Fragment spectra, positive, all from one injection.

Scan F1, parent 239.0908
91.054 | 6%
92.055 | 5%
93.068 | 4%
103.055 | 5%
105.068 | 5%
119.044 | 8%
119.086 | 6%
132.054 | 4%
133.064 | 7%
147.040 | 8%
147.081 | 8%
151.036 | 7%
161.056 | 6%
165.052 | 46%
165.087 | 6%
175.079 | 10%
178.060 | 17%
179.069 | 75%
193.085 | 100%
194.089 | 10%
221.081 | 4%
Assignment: Likely formula C12H14O5 ([M+H]+, ion C12H15O5+). A better scan would help confirm this. (p = 0.90). Retention time: 3.9 min.
Annotated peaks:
- 91.054 C7H7+
- 103.055 C8H7+
- 105.068 C8H9+
- 133.064 C9H9O+
- 178.060 C10H10O3+•
- 179.069 C10H11O3+
- 193.085 C11H13O3+
- 221.081 C12H13O4+

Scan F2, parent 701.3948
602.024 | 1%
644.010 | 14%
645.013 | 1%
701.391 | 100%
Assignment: Best ion formula, uncertain: C30H62NaO16+. Another ion of the same compound would help confirm this. Retention time: 4.1 min.

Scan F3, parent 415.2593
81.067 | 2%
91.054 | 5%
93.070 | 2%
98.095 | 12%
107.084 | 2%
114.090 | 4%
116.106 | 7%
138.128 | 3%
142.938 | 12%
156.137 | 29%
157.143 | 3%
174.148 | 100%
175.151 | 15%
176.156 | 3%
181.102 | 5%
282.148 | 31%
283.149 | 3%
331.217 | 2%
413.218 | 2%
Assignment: Fragments with one fitting formula: 98.095 C6H12N+, 91.054 C7H7+. Retention time: 5.2 min.

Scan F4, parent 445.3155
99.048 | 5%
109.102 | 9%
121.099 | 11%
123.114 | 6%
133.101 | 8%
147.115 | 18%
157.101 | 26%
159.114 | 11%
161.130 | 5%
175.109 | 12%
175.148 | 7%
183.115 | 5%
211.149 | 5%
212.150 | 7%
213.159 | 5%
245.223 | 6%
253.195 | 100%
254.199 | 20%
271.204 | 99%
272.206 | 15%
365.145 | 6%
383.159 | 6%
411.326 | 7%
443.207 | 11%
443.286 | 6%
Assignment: Fragments with one fitting formula: 157.101 C12H13+, 147.115 C11H15+, 133.101 C10H13+, 109.102 C8H13+. Retention time: 7.2 min.

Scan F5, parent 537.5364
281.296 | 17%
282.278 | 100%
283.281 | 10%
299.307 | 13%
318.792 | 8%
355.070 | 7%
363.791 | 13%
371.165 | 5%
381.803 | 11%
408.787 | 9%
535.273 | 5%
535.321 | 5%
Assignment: [M+H]+ of C34H68N2O2; a weak lead is N-[2-(hexadecanoylamino)ethyl]hexadecanamide, CCCCCCCCCCCCCCCC(=O)NCCNC(=O)CCCCCCCCCCCCCCC or something close to it. Class: Fatty Acyls. (p = 0.63). Retention time: 10.8 min.
Annotated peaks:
- 282.278 C18H36NO+
Structure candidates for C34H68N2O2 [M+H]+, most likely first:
- N-[2-(hexadecanoylamino)ethyl]hexadecanamide, CCCCCCCCCCCCCCCC(=O)NCCNC(=O)CCCCCCCCCCCCCCC 0.63
- not listed 0.37

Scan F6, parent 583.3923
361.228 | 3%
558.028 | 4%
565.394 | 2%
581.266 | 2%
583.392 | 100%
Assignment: Best ion formula, uncertain: C34H56NaO6+. A better scan would help confirm this. Retention time: 8.7 min.

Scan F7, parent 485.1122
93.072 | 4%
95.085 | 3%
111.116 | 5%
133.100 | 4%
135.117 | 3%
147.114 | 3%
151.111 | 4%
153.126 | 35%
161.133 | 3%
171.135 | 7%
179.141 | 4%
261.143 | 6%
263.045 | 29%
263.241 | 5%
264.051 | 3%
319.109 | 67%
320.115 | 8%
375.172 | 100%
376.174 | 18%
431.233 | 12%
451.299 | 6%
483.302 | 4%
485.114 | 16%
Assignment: Best ion formula, uncertain: C23H21F3N2NaO3S+. Another ion of the same compound would help confirm this. (p = 0.60). Retention time: 8.4 min.
Annotated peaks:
- 111.116 C8H15+
- 133.100 C10H13+
- 153.126 C10H17O+
- 485.114 C23H21F3N2NaO3S+ (precursor)

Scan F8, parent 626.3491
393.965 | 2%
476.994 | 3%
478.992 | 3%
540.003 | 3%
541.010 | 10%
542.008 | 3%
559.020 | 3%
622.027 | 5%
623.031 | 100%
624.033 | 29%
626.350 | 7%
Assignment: Best ion formula, uncertain: C32H52NO11+. A better scan would help confirm this. Some main peaks are unassigned, so the spectrum may be mixed. Retention time: 4.7 min.

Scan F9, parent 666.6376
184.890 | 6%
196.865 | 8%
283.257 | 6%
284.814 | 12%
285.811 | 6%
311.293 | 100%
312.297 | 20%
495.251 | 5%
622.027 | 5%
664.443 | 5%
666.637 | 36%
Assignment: Reads as siloxane background ion. A better scan would help confirm this. (p = 0.93). Retention time: 10.0 min.

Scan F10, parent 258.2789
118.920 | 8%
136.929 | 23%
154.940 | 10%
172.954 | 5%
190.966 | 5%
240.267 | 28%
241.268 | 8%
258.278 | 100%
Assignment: Likely formula C16H35NO ([M+H]+, ion C16H36NO+). Retention time: 6.8 min.

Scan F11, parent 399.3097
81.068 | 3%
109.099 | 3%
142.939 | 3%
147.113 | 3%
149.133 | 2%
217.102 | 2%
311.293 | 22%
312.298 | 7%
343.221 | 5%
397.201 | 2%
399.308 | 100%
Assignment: Ranked ion formulas (unconfirmed): C23H43O5+ 0.39. Retention time: 8.2 min.

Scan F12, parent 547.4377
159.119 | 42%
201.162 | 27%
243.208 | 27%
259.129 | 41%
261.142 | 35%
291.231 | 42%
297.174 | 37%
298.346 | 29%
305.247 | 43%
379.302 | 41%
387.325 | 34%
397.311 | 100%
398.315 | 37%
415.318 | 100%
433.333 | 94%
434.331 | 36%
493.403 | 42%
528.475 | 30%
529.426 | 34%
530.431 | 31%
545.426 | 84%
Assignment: Best ion formula, uncertain: C34H59O5+. A better scan would help confirm this. Retention time: 9.5 min.

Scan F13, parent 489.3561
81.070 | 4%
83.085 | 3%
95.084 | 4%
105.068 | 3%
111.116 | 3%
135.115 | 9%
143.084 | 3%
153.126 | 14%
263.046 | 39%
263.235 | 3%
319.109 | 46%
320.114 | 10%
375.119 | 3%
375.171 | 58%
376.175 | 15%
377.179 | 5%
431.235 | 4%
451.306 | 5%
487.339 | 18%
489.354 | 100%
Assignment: Fragments with one fitting formula: 143.084 C11H11+, 111.116 C8H15+, 83.085 C6H11+, 81.070 C6H9+. Retention time: 8.4 min.

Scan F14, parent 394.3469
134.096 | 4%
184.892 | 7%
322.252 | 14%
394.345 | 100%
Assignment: [M+H]+ of C28H43N; best candidate, uncertain: DODPA, CC(C)(C)CC(C)(C)c1ccc(Nc2ccc(C(C)(C)CC(C)(C)C)cc2)cc1. Class: Benzene and substituted derivatives. (p = 0.56). Retention time: 10.5 min.
Annotated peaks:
- 134.096 C9H12N+
- 322.252 C23H32N+
- 394.345 C28H44N+ (precursor)
Structure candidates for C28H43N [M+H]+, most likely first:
- DODPA, CC(C)(C)CC(C)(C)c1ccc(Nc2ccc(C(C)(C)CC(C)(C)C)cc2)cc1 0.56
- CCCCCC(C)(C)c1ccc(Nc2ccc(C(C)(C)CCCCC)cc2)cc1 0.05
- not listed 0.39

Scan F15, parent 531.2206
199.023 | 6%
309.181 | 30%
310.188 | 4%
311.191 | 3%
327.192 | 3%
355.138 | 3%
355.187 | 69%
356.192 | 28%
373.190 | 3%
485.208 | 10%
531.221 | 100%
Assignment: Likely formula C26H36O10 ([M+Na]+, ion C26H36NaO10+). (p = 0.90). Retention time: 6.0 min.
Annotated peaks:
- 199.023 C8H7O6+
- 355.187 C20H28NaO4+
- 531.221 C26H36NaO10+ (precursor)

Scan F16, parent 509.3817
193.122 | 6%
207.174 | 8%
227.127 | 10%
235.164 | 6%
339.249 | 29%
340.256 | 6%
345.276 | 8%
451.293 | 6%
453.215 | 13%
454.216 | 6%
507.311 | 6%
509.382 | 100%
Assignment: Best ion formula, uncertain: C30H53O6+. (p = 0.72). Retention time: 8.4 min.
Annotated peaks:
- 193.122 C12H17O2+
- 207.174 C14H23O+
- 227.127 C12H19O4+
- 339.249 C20H35O4+
- 345.276 C23H37O2+
- 509.382 C30H53O6+ (precursor)
Structure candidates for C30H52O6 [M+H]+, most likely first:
- CC(C)=CCCC(C)(O)C1CCC(C)(C2CCC(C3(C)CCC(C4(C)CCC(C(C)(C)O)O4)O3)O2)O1 0.22
- not listed 0.78

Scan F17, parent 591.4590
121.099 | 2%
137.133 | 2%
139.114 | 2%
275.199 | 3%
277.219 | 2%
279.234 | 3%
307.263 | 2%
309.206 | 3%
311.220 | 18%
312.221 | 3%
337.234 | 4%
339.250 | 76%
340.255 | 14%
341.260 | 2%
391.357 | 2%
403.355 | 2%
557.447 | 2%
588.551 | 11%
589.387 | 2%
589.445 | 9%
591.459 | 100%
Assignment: Best ion formula, uncertain: C36H63O6+. A better scan would help confirm this. (p = 0.76). Retention time: 9.5 min.
Annotated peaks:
- 311.220 C18H31O4+
- 337.234 C20H33O4+
- 339.250 C20H35O4+
- 591.459 C36H63O6+ (precursor)

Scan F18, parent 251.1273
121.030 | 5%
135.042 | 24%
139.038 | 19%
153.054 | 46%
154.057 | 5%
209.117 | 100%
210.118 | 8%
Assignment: Likely formula C14H18O4 ([M+H]+, ion C14H19O4+). (p = 0.79). Retention time: 6.0 min.
Annotated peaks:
- 135.042 C8H7O2+
- 139.038 C7H7O3+
- 153.054 C8H9O3+
- 209.117 C12H17O3+

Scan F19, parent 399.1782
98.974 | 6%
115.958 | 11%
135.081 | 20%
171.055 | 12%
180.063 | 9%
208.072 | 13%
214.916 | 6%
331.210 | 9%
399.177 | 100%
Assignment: Best ion formula, uncertain: C21H28NaO6+. A better scan would help confirm this. Retention time: 4.8 min.

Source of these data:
Organism or sample type: Homo sapiens
MS platform: maXis
Preparation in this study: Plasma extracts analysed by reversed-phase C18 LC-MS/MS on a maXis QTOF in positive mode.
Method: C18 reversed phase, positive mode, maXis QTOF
Material: blood plasma
Project: ONR - Human-Plasma - QTOF
Tags: human, plasma
MassIVE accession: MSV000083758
